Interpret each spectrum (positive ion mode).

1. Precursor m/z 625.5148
strong (>30%): 115.0863 [C5H11N2O+] 625.5143 [C36H69N2O6+ (precursor)]
medium (5-30%): 70.0647 [C4H8N+] 84.0805 [C5H10N+] 129.1020 [C6H13N2O+] 350.2692 [C21H36NO3+] 133.0974 [C5H13N2O2+] 131.0813 [C5H11N2O2+]
weak (<5%): 147.1131 [C6H15N2O2+] 114.0545 [C5H8NO2+] 159.0765 [C6H11N2O3+] 95.0852 109.1007
Assignment: Ion C36H69N2O6+, likely [M+H]+ of C36H68N2O6; structure open. Likely class: Carboxylic acids and derivatives. Eluted at 17.1 min.

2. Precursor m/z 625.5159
strong (>30%): 115.0863 [C5H11N2O+] 625.5141 [C36H69N2O6+ (precursor)]
medium (5-30%): 116.0703 [C5H10NO2+] 70.0647 [C4H8N+] 84.0805 [C5H10N+] 129.1020 [C6H13N2O+] 350.2691 [C21H36NO3+] 133.0971 [C5H13N2O2+] 131.0814 [C5H11N2O2+] 147.1130 [C6H15N2O2+] 159.0763 [C6H11N2O3+]
weak (<5%): 95.0853 109.1010 369.3112
Assignment: Ion C36H69N2O6+, likely [M+H]+ of C36H68N2O6; structure open. Likely class: Carboxylic acids and derivatives. Eluted at 17.1 min.

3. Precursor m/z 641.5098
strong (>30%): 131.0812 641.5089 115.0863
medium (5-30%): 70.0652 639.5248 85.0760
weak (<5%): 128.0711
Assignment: Fragments with one fitting formula: 131.0812 C5H11N2O2+, 115.0863 C5H11N2O+, 85.0760 C4H9N2+, 70.0652 C4H8N+. Often a marker: 70.0652 (proline immonium); isomers are possible. Tentative formulas, best first: C36H69N2O7+ (87% of fragment height). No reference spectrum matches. Eluted at 17.1 min.

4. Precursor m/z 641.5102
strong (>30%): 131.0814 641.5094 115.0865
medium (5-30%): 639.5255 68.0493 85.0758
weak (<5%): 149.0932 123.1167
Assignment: Fragments with one fitting formula: 131.0814 C5H11N2O2+, 115.0865 C5H11N2O+, 85.0758 C4H9N2+, 68.0493 C4H6N+. Tentative formulas, best first: C36H69N2O7+ (81% of fragment height). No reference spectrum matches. Eluted at 17.1 min.

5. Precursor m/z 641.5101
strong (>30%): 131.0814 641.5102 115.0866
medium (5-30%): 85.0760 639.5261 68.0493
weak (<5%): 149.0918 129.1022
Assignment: Fragments with one fitting formula: 131.0814 C5H11N2O2+, 115.0866 C5H11N2O+, 85.0760 C4H9N2+, 68.0493 C4H6N+. Tentative formulas, best first: C36H69N2O7+ (88% of fragment height). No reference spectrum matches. Eluted at 17.2 min.

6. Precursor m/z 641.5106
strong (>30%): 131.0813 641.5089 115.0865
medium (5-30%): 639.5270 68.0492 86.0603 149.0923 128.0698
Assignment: Fragments with one fitting formula: 131.0813 C5H11N2O2+, 115.0865 C5H11N2O+, 86.0603 C4H8NO+, 68.0492 C4H6N+. Tentative formulas, best first: C36H69N2O7+ (86% of fragment height). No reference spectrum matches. Eluted at 17.2 min.

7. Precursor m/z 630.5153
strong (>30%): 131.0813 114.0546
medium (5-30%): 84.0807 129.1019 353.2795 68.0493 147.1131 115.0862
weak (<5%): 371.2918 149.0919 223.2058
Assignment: Fragments with one fitting formula: 131.0813 C5H11N2O2+, 115.0862 C5H11N2O+, 114.0546 C5H8NO2+, 84.0807 C5H10N+, 68.0493 C4H6N+. Often a marker: 84.0807 (lysine or pipecolate immonium); isomers are possible. Formula: undetermined. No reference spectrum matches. Eluted at 17.2 min.

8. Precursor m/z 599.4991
strong (>30%): 115.0863 [C5H11N2O+] 599.4990 [C34H67N2O6+ (precursor)]
medium (5-30%): 116.0704 [C5H10NO2+] 70.0647 [C4H8N+] 338.2695 [C20H36NO3+] 133.0966 [C5H13N2O2+]
weak (<5%): 159.0766 [C6H11N2O3+] 355.2957 319.2746 324.2539
Assignment: Ion C34H67N2O6+, likely [M+H]+ of C34H66N2O6; structure open. Likely class: Carboxylic acids and derivatives. Eluted at 17.2 min.

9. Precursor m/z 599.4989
strong (>30%): 115.0863 [C5H11N2O+] 599.4989 [C34H67N2O6+ (precursor)]
medium (5-30%): 116.0704 [C5H10NO2+] 70.0648 [C4H8N+] 338.2695 [C20H36NO3+] 133.0970 [C5H13N2O2+]
weak (<5%): 159.0766 [C6H11N2O3+] 355.2953 319.2741 324.2539
Assignment: Ion C34H67N2O6+, likely [M+H]+ of C34H66N2O6; structure open. Likely class: Carboxylic acids and derivatives. Eluted at 17.2 min.

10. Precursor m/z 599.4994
strong (>30%): 115.0863 [C5H11N2O+] 599.4986 [C34H67N2O6+ (precursor)] 116.0703 [C5H10NO2+] 70.0647 [C4H8N+]
medium (5-30%): 338.2692 [C20H36NO3+] 133.0971 [C5H13N2O2+]
weak (<5%): 159.0763 [C6H11N2O3+] 355.2962 319.2748 324.2531 113.0710
Assignment: Ion C34H67N2O6+, likely [M+H]+ of C34H66N2O6; structure open. Likely class: Carboxylic acids and derivatives. Eluted at 17.3 min.

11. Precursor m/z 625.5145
strong (>30%): 115.0863 [C5H11N2O+] 625.5144 [C36H69N2O6+ (precursor)]
medium (5-30%): 70.0648 [C4H8N+] 116.0704 [C5H10NO2+] 84.0805 [C5H10N+] 129.1022 [C6H13N2O+] 350.2696 [C21H36NO3+] 133.0972 [C5H13N2O2+] 147.1130 [C6H15N2O2+] 159.0763 [C6H11N2O3+]
weak (<5%): 369.3116 [C21H41N2O3+] 95.0854 [C7H11+] 109.1009
Assignment: Ion C36H69N2O6+, likely [M+H]+ of C36H68N2O6; structure open. Likely class: Carboxylic acids and derivatives. Eluted at 17.3 min.

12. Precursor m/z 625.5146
strong (>30%): 115.0864 [C5H11N2O+] 625.5146 [C36H69N2O6+ (precursor)]
medium (5-30%): 70.0647 [C4H8N+] 116.0705 [C5H10NO2+] 84.0805 [C5H10N+] 129.1021 [C6H13N2O+] 350.2695 [C21H36NO3+] 133.0975 [C5H13N2O2+] 147.1127 [C6H15N2O2+]
weak (<5%): 159.0765 [C6H11N2O3+] 369.3119 [C21H41N2O3+] 95.0854 81.0697 109.1012
Assignment: Ion C36H69N2O6+, likely [M+H]+ of C36H68N2O6; structure open. Likely class: Carboxylic acids and derivatives. Eluted at 17.3 min.

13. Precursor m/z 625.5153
strong (>30%): 115.0862 [C5H11N2O+] 625.5142 [C36H69N2O6+ (precursor)]
medium (5-30%): 70.0646 [C4H8N+] 116.0704 [C5H10NO2+] 84.0803 [C5H10N+] 129.1019 [C6H13N2O+] 350.2688 [C21H36NO3+] 133.0969 [C5H13N2O2+] 147.1127 [C6H15N2O2+] 159.0762 [C6H11N2O3+]
weak (<5%): 369.3108 [C21H41N2O3+] 95.0851 [C7H11+] 81.0697 109.1008
Assignment: Ion C36H69N2O6+, likely [M+H]+ of C36H68N2O6; structure open. Likely class: Carboxylic acids and derivatives. Eluted at 17.3 min.

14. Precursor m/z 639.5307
strong (>30%): 115.0865 [C5H11N2O+] 639.5294 [C37H71N2O6+ (precursor)] 131.0812 [C5H11N2O2+]
medium (5-30%): 70.0651 [C4H8N+] 637.5142
weak (<5%): 95.0853
Assignment: Ion C37H71N2O6+, likely [M+H]+ of C37H70N2O6; structure open. This scan alone may not settle the call. Eluted at 17.4 min.

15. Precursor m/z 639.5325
strong (>30%): 115.0863 [C5H11N2O+] 639.5295 [C37H71N2O6+ (precursor)]
medium (5-30%): 70.0648 [C4H8N+] 637.5160 364.2864 [C22H38NO3+]
weak (<5%): 95.0857 [C7H11+]
Assignment: Ion C37H71N2O6+, likely [M+H]+ of C37H70N2O6; structure open. This scan alone may not settle the call. Eluted at 17.4 min.

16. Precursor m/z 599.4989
strong (>30%): 115.0863 [C5H11N2O+] 599.4991 [C34H67N2O6+ (precursor)]
medium (5-30%): 70.0646 [C4H8N+] 338.2694 [C20H36NO3+] 133.0973 [C5H13N2O2+]
weak (<5%): 159.0764 [C6H11N2O3+] 355.2959 319.2743
Assignment: Ion C34H67N2O6+, likely [M+H]+ of C34H66N2O6; structure open. Likely class: Carboxylic acids and derivatives. Eluted at 17.5 min.

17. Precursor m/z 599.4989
strong (>30%): 115.0864 [C5H11N2O+] 599.4992 [C34H67N2O6+ (precursor)]
medium (5-30%): 70.0647 [C4H8N+] 338.2697 [C20H36NO3+] 133.0973 [C5H13N2O2+]
weak (<5%): 159.0766 [C6H11N2O3+] 355.2961 319.2743
Assignment: Ion C34H67N2O6+, likely [M+H]+ of C34H66N2O6; structure open. Likely class: Carboxylic acids and derivatives. Eluted at 17.5 min.

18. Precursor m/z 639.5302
strong (>30%): 115.0865 [C5H11N2O+] 639.5298 [C37H71N2O6+ (precursor)]
medium (5-30%): 70.0650 [C4H8N+] 131.0816 [C5H11N2O2+] 637.5147 364.2846 [C22H38NO3+] 159.0775
weak (<5%): 97.0757
Assignment: Ion C37H71N2O6+, likely [M+H]+ of C37H70N2O6; structure open. Eluted at 17.5 min.

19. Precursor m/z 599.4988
strong (>30%): 115.0863 [C5H11N2O+] 599.4990 [C34H67N2O6+ (precursor)]
medium (5-30%): 70.0647 [C4H8N+] 338.2692 [C20H36NO3+] 133.0974 [C5H13N2O2+]
weak (<5%): 159.0762 [C6H11N2O3+] 319.2741 355.2957 324.2534
Assignment: Ion C34H67N2O6+, likely [M+H]+ of C34H66N2O6; structure open. Likely class: Carboxylic acids and derivatives. Eluted at 17.5 min.

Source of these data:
Species: Tenacibaculum
Mass spectrometer: impact II
Sample metadata: extract: Lyophilized; strain: Cn-5-1; medium: agar
Study: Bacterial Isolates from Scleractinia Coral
